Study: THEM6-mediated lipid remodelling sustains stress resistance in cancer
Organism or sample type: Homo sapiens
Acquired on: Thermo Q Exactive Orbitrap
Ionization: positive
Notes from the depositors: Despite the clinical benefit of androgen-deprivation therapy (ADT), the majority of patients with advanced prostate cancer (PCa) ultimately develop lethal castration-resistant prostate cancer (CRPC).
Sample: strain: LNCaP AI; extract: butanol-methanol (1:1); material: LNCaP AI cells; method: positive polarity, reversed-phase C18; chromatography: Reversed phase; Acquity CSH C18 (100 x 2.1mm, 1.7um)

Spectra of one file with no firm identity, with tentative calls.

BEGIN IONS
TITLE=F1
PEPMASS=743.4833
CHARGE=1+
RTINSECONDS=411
184.0740 109 C9H12O4+•
195.0031 999 C3H9NaO6P+
218.0723 46
686.9102 52
743.4807 60 C38H73NaO10P+ (precursor)
END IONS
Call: Tentative composition C38H73NaO10P+.

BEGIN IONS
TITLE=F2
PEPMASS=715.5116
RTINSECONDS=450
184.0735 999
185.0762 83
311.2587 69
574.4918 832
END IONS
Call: Ion formula C39H73NO8P+; adduct and structure open. Likely class: Glycerophospholipids. What was isolated is the M+1 isotope of that ion.

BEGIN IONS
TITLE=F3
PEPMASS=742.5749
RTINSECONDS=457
91.3680 36
184.0735 999 C5H15NO4P+
193.3228 20
END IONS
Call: Likely formula C42H80NO7P ([M+H]+, ion C42H81NO7P+). Likely class: Glycerophospholipids.

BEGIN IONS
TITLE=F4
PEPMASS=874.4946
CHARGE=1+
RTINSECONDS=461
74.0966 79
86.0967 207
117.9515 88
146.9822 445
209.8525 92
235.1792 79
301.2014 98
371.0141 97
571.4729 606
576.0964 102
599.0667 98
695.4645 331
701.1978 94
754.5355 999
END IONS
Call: By mass alone: 86.0967 C5H12N+, 74.0966 C4H12N+.

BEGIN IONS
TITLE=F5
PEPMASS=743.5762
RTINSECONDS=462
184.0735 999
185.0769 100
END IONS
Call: Probably PC O-34:3, C42H80NO7P, as [M+H]+. What was isolated is the M+1 isotope of that ion.

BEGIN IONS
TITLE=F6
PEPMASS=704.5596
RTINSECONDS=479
184.0736 999 C5H15NO4P+
185.0769 52
END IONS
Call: Probably PC O-31:1, C39H78NO7P, as [M+H]+.

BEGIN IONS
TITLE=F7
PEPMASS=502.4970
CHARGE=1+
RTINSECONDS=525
113.1171 22
264.2686 999 C18H34N+
289.2689 25
377.9864 25
502.4961 99 C34H64NO+ (precursor)
END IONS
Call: Tentative composition C34H64NO+. Another ion of the same compound would help confirm this.

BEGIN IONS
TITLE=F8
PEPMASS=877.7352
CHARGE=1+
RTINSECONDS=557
184.0732 999 C5H15NO4P+
223.9905 67
225.0177 67
311.1131 65
406.1500 69
END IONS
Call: A weak lead: PC 41:0, C49H98NO8P, [M+NH4]+.

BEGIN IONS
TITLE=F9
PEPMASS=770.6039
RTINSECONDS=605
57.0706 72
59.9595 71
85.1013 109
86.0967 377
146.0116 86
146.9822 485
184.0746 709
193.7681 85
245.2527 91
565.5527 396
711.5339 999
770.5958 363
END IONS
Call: By mass alone: 86.0967 C5H12N+, 85.1013 C6H13+, 57.0706 C4H9+.

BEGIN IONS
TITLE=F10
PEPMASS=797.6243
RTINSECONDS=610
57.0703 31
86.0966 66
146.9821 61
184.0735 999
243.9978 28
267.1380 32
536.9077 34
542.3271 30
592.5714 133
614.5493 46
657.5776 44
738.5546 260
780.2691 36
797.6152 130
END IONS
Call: Tentative composition C44H88NNaO7P+. Likely class: Glycerophospholipids. What was isolated is the M+1 isotope of that ion.

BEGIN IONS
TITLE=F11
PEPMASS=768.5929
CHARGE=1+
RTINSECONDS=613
55.9306 62
81.0702 122 C6H9+
88.1125 75 C5H14N+
112.0983 64
179.9833 105
246.7708 78
278.3137 63
345.7620 71
377.3058 999 C24H41O3+
378.0526 67
378.2761 104 C19H41NO4P+
391.3191 678
392.2901 131
414.6981 77
END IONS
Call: Tentative composition C44H83NO7P+. Another ion of the same compound would help confirm this.

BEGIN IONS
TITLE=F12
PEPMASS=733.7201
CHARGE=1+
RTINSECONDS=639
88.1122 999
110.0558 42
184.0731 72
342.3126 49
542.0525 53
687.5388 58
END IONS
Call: Ranked ion formulas (unconfirmed): C47H93N2O3+ 0.54. The first would be C47H92N2O3 as [M+H]+. By mass alone: 88.1122 C5H14N+.

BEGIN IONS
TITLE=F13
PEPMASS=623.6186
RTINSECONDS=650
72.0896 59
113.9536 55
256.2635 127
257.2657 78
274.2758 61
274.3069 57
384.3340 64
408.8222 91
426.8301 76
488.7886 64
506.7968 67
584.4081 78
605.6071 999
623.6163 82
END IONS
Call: Tentative composition C40H80NO3+. What was isolated is the M+1 isotope of that ion.

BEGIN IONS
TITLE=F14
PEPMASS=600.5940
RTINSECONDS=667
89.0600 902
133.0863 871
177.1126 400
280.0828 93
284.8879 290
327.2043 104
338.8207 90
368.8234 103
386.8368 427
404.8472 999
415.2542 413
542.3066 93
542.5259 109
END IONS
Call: By mass alone: 133.0863 C6H13O3+, 89.0600 C4H9O2+.

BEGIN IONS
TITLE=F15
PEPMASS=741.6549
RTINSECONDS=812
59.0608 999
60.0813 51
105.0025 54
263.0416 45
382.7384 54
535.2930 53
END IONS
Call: By mass alone: 60.0813 C3H10N+, 59.0608 C2H7N2+.
